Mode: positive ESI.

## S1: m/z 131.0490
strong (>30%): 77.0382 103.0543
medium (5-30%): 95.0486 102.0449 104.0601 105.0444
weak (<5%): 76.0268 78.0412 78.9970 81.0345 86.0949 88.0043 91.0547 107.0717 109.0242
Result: Composition C9H7O+; not identified further. This scan alone may not settle the call. RT = 1.1 min

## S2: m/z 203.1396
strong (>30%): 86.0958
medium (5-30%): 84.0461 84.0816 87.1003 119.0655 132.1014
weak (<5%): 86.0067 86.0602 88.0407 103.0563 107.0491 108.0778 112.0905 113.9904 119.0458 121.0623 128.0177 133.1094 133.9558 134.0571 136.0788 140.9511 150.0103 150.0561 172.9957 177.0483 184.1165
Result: Ion C9H19N2O3+, likely [M+H]+ of C9H18N2O3; structure open. This scan alone may not settle the call. RT = 1.1 min.
Chance of each structure for C9H18N2O3 [M+H]+: H-Beta-Ala-Leu-OH, CC(C)CC(NC(=O)CCN)C(=O)O: 13%; Ala-Ile, CCC(C)C(NC(=O)C(C)N)C(=O)O: 7%; Leu-ala, CC(C)CC(N)C(=O)NC(C)C(=O)O: 5%; Ala-Leu, CC(C)CC(NC(=O)C(C)N)C(=O)O: 5%; none of these: 70%

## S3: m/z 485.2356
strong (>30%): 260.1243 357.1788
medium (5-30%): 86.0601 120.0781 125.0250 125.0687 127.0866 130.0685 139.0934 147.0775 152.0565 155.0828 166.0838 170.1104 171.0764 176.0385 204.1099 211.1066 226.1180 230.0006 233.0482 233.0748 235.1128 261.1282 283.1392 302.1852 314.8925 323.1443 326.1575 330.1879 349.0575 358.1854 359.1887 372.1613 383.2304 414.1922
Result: Tentative composition C20H33N6O8+. This scan alone may not settle the call. RT = 1.2 min

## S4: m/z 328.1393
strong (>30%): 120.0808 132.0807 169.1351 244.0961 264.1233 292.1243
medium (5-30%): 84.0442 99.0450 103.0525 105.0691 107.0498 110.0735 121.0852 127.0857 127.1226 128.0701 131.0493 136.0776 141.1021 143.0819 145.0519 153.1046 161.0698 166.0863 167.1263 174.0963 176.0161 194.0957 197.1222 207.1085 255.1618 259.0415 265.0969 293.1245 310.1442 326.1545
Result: Composition C15H22NO7+; not identified further. RT = 1.2 min

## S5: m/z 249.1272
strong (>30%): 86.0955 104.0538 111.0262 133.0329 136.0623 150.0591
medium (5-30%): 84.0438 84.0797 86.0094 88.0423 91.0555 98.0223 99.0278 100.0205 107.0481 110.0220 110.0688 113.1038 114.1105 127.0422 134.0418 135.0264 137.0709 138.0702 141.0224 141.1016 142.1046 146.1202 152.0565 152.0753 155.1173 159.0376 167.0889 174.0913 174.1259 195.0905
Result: Tentatively CSCCC(NC(=O)C(N)C(C)C)C(=O)O or a related isomer (C10H20N2O3S, [M+H]+). This scan alone may not settle the call. RT = 1.2 min

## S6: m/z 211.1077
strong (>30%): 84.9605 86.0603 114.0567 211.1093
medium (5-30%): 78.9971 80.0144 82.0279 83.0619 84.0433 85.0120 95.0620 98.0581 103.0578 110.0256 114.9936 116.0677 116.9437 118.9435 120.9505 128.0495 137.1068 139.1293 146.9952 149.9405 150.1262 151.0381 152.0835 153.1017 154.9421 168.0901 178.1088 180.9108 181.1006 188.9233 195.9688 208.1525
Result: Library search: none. No formula scored well. Neutral losses: C2H2O3 to 137.1068. Fragments with one fitting formula: 137.1068 C8H13N2+, 86.0603 C4H8NO+. RT = 1.2 min

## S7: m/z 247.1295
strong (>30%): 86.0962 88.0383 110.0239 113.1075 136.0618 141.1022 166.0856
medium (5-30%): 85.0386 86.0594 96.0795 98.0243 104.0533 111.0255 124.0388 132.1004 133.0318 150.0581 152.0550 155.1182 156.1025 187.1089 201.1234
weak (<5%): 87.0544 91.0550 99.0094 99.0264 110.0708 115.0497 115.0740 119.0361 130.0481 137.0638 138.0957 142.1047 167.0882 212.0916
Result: Assigned ions: 141.1022 C7H13N2O+, 86.0962 C5H12N+. Tentatively aspartylleucine, CC(C)CC(NC(=O)C(N)CC(=O)O)C(=O)O or a related isomer (C10H18N2O5, [M+H]+). Class: Carboxylic acids and derivatives. RT = 1.3 min.
Chance of each structure for C10H18N2O5 [M+H]+: aspartylleucine, CC(C)CC(NC(=O)C(N)CC(=O)O)C(=O)O: 61%; Asp-Ile, CCC(C)C(NC(=O)C(N)CC(=O)O)C(=O)O: 8%; none of these: 31%

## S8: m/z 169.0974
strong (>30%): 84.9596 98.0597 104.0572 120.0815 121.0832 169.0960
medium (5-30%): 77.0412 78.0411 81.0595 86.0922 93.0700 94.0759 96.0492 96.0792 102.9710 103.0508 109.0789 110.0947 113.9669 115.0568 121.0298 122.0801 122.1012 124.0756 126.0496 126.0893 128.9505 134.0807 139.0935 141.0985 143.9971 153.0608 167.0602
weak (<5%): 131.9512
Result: Composition C8H13N2O2+; not identified further. This scan alone may not settle the call. RT = 1.3 min

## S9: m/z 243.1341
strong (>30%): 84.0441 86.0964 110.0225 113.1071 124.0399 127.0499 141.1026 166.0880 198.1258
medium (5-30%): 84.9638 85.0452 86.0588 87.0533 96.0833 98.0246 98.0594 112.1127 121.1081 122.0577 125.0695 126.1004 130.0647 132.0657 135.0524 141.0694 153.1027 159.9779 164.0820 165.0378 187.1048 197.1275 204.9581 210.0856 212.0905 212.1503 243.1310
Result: Tentative composition C11H19N2O4+. RT = 1.3 min

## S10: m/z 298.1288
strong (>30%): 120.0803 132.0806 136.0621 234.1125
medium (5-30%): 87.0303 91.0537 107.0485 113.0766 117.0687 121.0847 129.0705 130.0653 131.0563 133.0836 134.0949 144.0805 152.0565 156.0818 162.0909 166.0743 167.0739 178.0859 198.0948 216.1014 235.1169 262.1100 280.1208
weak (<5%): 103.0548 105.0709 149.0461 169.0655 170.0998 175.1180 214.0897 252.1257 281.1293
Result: Main product ions: 234.1125 C13H16NO3+, 120.0803 C8H10N+. Ion C14H20NO6+, likely [M+H]+ of C14H19NO6; structure open. RT = 1.3 min.
Chance of each structure for C14H19NO6 [M+H]+: O=C(O)C(Cc1ccccc1)NCC1(O)OCC(O)C1O: 38%; O=CC(O)C(O)C(O)CNC(Cc1ccccc1)C(=O)O (in silico): 3%; none of these: 59%

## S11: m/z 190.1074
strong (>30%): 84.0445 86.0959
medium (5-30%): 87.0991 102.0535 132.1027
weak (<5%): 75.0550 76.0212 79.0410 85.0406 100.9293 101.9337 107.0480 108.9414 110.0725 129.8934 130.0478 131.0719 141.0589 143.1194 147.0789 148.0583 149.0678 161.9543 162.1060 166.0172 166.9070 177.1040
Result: Composition C8H16NO4+; not identified further. Class: Carboxylic acids and derivatives. This scan alone may not settle the call. RT = 1.3 min

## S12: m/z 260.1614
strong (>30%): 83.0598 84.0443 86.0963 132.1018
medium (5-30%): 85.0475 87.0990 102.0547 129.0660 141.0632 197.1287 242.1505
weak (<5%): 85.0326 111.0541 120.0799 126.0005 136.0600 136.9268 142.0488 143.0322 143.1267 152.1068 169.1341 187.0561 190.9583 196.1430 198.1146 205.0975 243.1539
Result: Main product ions: 86.0963 C5H12N+, 84.0443 C4H6NO+. Tentatively Gln-Leu, CC(C)CC(NC(=O)C(N)CCC(N)=O)C(=O)O or a related isomer (C11H21N3O4, [M+H]+). RT = 1.3 min.
Chance of each structure for C11H21N3O4 [M+H]+: Gln-Leu, CC(C)CC(NC(=O)C(N)CCC(N)=O)C(=O)O: 53%; Gln-Ile, CCC(C)C(NC(=O)C(N)CCC(N)=O)C(=O)O: 5%; none of these: 42%

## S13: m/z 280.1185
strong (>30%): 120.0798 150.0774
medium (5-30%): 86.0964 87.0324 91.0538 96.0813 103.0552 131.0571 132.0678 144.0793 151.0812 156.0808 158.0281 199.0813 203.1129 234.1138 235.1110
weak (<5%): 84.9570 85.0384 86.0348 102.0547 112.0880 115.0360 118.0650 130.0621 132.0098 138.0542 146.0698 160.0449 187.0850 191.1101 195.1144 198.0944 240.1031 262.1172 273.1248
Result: Tentative composition C14H18NO5+. This scan alone may not settle the call. RT = 1.3 min

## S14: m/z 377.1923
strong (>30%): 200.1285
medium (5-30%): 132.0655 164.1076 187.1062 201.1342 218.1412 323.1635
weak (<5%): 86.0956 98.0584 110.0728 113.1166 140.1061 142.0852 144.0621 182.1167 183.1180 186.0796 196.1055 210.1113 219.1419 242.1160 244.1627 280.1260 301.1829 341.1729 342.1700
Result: Tentative composition C16H29N2O8+. RT = 1.3 min.
Chance of each structure for C16H28N2O8 [M+H]+: O=C(O)CCCCCCC(=O)NCCN(CCOCC(=O)O)CC(=O)O (in silico): 20%; none of these: 80%

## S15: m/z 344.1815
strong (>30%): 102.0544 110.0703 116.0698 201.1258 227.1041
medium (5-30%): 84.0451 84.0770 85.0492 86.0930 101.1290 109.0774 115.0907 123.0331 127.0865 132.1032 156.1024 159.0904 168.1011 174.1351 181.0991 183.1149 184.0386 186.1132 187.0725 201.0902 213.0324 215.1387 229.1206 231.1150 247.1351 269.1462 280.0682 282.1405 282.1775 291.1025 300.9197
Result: Tentative composition C15H26N3O6+. RT = 1.3 min.
Chance of each structure for C15H25N3O6 [M+H]+: Glu-Val-Pro, CC(C)C(NC(=O)C(N)CCC(=O)O)C(=O)N1CCCC1C(=O)O: 9%; Asp-Leu-Pro, CC(C)CC(NC(=O)C(N)CC(=O)O)C(=O)N1CCCC1C(=O)O: 5%; Asp-Ile-Pro, CCC(C)C(NC(=O)C(N)CC(=O)O)C(=O)N1CCCC1C(=O)O: 5%; CNC(CC(=O)O)C(=O)NC(C(=O)N1CCCC1C(=O)O)C(C)C (in silico): 4%; none of these: 77%

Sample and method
Organism or sample type: Parabacteroides johnsonii
MS platform: maXis
Preparation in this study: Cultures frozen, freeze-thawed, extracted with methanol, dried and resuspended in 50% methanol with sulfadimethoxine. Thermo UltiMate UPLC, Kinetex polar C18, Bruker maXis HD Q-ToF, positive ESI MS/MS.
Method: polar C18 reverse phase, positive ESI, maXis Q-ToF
Extract: methanol
Medium: fecal culture medium with bile salts
Strain: Parabacteroides johnsonii CL02T12C29
Material: bacterial culture
Time: 72 h anaerobic incubation
Study: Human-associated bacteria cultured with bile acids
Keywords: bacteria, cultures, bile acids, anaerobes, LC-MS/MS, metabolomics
